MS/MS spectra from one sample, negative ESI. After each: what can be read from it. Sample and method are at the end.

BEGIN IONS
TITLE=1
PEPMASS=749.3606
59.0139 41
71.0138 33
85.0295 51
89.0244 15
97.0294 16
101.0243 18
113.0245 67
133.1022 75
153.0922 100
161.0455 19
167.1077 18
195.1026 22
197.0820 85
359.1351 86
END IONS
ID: Tentative formulas, best first: C35H57O17- (score 0.87, explains 100%). Assuming C35H57O17-: assigned ions: 359.1351 C16H23O9-, 197.0820 C10H13O4-, 195.1026 C11H15O3-, 167.1077 C10H15O2-, 161.0455 C6H9O5-, 153.0922 C9H13O2-, 133.1022 C10H13-, 113.0245 C5H5O3-, 101.0243 C4H5O3-, 97.0294 C5H5O2-, 89.0244 C3H5O3-, 85.0295 C4H5O2-, 71.0138 C3H3O2-, 59.0139 C2H3O2-. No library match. Energy setting: 27.5.

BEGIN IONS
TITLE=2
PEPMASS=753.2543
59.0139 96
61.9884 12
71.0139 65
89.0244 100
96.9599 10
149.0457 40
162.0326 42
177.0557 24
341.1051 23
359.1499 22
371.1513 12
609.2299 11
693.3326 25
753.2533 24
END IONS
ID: Small ions: 89.0244 C3H5O3-, 71.0139 C3H3O2-, 59.0139 C2H3O2-. Possible markers: 89.0244 (lactate). No formula scored well. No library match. Energy setting: 27.5.

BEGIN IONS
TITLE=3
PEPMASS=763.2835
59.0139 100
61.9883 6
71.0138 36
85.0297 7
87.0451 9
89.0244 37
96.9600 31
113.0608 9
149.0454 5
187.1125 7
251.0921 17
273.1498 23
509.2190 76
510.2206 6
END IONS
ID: Small ions: 113.0608 C6H9O2-, 89.0244 C3H5O3-, 87.0451 C4H7O2-, 85.0297 C4H5O2-, 71.0138 C3H3O2-, 59.0139 C2H3O2-. Possible markers: 89.0244 (lactate). No formula scored well. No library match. Energy setting: 27.5.

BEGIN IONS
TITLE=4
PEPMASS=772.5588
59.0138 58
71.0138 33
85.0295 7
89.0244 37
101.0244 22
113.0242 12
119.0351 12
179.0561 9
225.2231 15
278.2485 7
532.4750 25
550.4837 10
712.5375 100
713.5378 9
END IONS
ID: Tentatively the lipid HexCer 34:2;O3 (C40H75NO9, [M+CH3COO]-). (p = 0.93). Energy setting: 27.5.
Peak assignments: 59.0138: C2H3O2-; 71.0138: C3H3O2-; 85.0295: C4H5O2-; 89.0244: C3H5O3-; 101.0244: C4H5O3-; 113.0242: C5H5O3-; 119.0351: C4H7O4-; 179.0561: C6H11O6-; 278.2485: C18H32NO-; 550.4837: C34H64NO4-; 712.5375: C40H74NO9-

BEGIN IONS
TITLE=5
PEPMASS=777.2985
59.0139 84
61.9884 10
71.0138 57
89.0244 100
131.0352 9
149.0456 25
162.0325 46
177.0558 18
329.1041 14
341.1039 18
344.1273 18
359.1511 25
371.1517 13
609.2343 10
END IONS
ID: Small ions: 149.0456 C5H9O5-, 89.0244 C3H5O3-, 71.0138 C3H3O2-, 59.0139 C2H3O2-. Possible markers: 89.0244 (lactate). No formula scored well. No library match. Energy setting: 27.5.

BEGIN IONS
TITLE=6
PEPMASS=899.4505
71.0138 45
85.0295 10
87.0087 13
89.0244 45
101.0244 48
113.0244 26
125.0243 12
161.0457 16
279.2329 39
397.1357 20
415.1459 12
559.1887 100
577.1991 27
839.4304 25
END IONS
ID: Precursor loses C2H4O2 to 839.4304. Small ions: 125.0243 C6H5O3-, 113.0244 C5H5O3-, 101.0244 C4H5O3-, 89.0244 C3H5O3-, 87.0087 C3H3O3-, 85.0295 C4H5O2-, 71.0138 C3H3O2-. Possible markers: 113.0244 (hexuronic acid or hexose fragment), 89.0244 (lactate). No formula scored well. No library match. Energy setting: 27.5.

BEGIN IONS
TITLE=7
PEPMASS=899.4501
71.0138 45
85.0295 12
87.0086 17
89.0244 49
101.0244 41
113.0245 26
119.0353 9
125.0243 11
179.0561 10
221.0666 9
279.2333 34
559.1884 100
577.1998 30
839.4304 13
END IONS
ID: Precursor loses C2H4O2 to 839.4304. Small ions: 125.0243 C6H5O3-, 113.0245 C5H5O3-, 101.0244 C4H5O3-, 89.0244 C3H5O3-, 87.0086 C3H3O3-, 85.0295 C4H5O2-, 71.0138 C3H3O2-. Possible markers: 113.0245 (hexuronic acid or hexose fragment), 89.0244 (lactate). No formula scored well. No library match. Energy setting: 27.5.

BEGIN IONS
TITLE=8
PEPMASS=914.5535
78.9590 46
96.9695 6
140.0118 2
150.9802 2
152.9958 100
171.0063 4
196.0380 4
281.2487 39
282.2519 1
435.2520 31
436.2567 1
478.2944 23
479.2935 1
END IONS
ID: Ion formula probably C51H81NO11P-. (p = 0.51). Energy setting: 27.5.
Peak assignments: 78.9590: O3P-; 96.9695: H2O4P-; 152.9958: C3H6O5P-; 281.2487: C18H33O2-

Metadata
Study organism: Manihot esculenta
Instrument: Q Exactive
Dataset: Reference metabolome of Manihot esculenta, several tissues, redundant spectra removed
